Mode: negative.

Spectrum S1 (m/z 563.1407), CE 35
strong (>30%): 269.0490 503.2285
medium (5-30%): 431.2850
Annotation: Best ion formula, uncertain: C26H27O14-. Some main peaks are unassigned, so the spectrum may be mixed. The spectrum may be mixed. RT 4611 s.

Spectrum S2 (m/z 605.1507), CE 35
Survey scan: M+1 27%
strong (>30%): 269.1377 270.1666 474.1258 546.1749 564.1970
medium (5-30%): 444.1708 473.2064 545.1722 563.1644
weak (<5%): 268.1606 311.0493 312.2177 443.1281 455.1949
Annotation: Best ion formula, uncertain: C28H29O15-. A better scan would help confirm this. Some main peaks are unassigned, so the spectrum may be mixed. RT 4616 s.

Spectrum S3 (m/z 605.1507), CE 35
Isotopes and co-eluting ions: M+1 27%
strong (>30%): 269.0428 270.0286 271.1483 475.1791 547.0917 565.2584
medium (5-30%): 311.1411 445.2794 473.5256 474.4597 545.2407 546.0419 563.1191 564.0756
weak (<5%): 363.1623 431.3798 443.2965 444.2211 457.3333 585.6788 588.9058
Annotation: Best ion formula, uncertain: C28H29O15-. Some main peaks are unassigned, so the spectrum may be mixed. RT 4617 s.

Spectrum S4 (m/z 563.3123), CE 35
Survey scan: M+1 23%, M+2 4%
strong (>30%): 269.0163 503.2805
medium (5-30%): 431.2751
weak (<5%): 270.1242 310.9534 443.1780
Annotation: Candidate ion formulas, none certain: C25H47N4O8S- (89% of fragment height). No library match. RT 4619 s.

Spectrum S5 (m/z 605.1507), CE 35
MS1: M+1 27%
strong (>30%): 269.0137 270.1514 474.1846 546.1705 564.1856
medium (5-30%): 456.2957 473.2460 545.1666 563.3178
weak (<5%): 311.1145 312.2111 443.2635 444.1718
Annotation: Best ion formula, uncertain: C28H29O15-. A better scan would help confirm this. Some main peaks are unassigned, so the spectrum may be mixed. RT 4619 s.

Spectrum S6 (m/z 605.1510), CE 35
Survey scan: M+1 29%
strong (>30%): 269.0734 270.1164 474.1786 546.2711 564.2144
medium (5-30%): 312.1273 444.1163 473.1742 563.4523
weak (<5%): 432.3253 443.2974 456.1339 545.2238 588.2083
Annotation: Best ion formula, uncertain: C28H29O15-. A better scan would help confirm this. Some main peaks are unassigned, so the spectrum may be mixed. RT 4622 s.

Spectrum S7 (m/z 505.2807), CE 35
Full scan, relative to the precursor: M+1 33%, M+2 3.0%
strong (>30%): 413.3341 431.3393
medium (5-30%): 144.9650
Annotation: Best ion formula, uncertain: C28H41O8-. A better scan would help confirm this. Some main peaks are unassigned, so the spectrum may be mixed. RT 4623 s.

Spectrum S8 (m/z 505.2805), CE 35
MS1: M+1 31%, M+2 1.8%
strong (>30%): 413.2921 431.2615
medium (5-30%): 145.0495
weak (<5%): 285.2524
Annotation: Best ion formula, uncertain: C28H41O8-. A better scan would help confirm this. RT 4625 s.

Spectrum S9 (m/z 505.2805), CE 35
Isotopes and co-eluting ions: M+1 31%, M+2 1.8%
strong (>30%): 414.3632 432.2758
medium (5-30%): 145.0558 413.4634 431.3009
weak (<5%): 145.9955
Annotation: Best ion formula, uncertain: C28H41O8-. A better scan would help confirm this. RT 4627 s.

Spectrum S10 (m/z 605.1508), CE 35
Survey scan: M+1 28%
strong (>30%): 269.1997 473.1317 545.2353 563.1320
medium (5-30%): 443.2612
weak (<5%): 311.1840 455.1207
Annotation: Best ion formula, uncertain: C28H29O15-. A better scan would help confirm this. Some main peaks are unassigned, so the spectrum may be mixed. RT 4628 s.

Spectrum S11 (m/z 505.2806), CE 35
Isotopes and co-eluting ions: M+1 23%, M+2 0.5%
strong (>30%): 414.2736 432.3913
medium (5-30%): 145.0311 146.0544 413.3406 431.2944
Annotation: Best ion formula, uncertain: C28H41O8-. A better scan would help confirm this. Some main peaks are unassigned, so the spectrum may be mixed. RT 4629 s.

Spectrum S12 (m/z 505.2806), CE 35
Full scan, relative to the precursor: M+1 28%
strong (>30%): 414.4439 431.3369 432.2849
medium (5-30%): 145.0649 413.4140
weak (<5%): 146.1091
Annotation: Best ion formula, uncertain: C28H41O8-. A better scan would help confirm this. Some main peaks are unassigned, so the spectrum may be mixed. RT 4632 s.

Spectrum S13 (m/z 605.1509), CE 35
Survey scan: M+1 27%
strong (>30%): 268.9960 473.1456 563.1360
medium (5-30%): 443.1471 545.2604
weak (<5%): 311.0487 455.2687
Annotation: Best ion formula, uncertain: C28H29O15-. A better scan would help confirm this. RT 4634 s.

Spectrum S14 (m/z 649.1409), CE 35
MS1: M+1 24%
strong (>30%): 605.1520 [C28H29O15-]
weak (<5%): 606.1144
Annotation: Best ion formula, uncertain: C29H29O17-. RT 4635 s.
Candidates for C29H30O17 [M-H]-, with the chance of each: Malonylapiin, O=C(O)CC(=O)OCC1OC(Oc2cc(O)c3c(=O)cc(-c4ccc(O)cc4)oc3c2)C(OC2OCC(O)(CO)C2O)C(O)C1O, p=0.18; not listed, p=0.82

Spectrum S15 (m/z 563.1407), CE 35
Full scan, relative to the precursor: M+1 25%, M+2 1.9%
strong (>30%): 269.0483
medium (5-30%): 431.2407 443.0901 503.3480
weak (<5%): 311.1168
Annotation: The ion is C26H27O14-. Some main peaks are unassigned, so the spectrum may be mixed. RT 4639 s.

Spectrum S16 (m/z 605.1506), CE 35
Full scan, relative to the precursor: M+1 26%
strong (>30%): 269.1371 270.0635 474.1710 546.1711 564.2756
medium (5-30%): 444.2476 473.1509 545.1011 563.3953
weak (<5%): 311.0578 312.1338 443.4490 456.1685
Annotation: The ion is C28H29O15-. A better scan would help confirm this. Some main peaks are unassigned, so the spectrum may be mixed. RT 4646 s.

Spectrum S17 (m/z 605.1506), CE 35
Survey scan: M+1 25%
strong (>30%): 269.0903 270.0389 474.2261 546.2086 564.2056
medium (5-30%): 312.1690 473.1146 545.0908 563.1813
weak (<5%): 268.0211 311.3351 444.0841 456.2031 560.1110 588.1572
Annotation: The ion is C28H29O15-. A better scan would help confirm this. Some main peaks are unassigned, so the spectrum may be mixed. RT 4649 s.

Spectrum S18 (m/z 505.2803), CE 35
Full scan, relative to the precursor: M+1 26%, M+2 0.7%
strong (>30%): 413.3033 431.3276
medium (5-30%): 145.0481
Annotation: Best ion formula, uncertain: C28H41O8-. A better scan would help confirm this. Some main peaks are unassigned, so the spectrum may be mixed. RT 4652 s.

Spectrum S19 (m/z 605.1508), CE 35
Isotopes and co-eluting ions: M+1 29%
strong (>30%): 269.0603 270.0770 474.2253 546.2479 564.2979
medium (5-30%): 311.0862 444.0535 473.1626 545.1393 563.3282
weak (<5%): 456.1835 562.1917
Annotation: The ion is C28H29O15-. A better scan would help confirm this. Some main peaks are unassigned, so the spectrum may be mixed. RT 4653 s.

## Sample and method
Listed for the study as a whole: Petroselinum crispum, blank sample
MS platform: LTQ-FT (Thermo Fisher Scientific)
Sample metadata: cultivar: Paramount; tissue: shoot; organism: Petroselinum crispum
Dataset: LC-MS analysis of parsley
Repository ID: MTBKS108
